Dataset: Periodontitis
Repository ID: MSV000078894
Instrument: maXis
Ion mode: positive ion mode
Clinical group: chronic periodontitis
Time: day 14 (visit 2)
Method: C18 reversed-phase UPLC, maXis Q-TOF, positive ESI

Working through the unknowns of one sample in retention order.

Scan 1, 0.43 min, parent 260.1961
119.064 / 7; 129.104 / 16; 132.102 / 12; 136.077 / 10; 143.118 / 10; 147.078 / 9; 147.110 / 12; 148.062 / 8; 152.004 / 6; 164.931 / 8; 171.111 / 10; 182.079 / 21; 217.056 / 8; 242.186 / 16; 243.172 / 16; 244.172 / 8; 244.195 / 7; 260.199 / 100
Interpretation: Losses from the precursor: H2O to 242.186.

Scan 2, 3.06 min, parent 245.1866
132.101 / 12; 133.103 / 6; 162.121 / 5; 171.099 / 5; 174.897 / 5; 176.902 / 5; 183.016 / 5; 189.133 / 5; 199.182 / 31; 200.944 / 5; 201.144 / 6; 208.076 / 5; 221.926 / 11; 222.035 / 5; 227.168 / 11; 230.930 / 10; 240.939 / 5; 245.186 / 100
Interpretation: Losses from the precursor: CH2O2 to 199.182.

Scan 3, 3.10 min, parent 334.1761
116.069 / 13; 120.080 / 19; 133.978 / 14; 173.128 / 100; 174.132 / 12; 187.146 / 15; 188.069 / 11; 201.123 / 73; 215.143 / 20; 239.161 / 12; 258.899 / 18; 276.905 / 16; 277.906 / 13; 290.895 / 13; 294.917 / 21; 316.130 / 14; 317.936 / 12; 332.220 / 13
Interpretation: Formula candidates: C17H24N3O4+ 0.19.
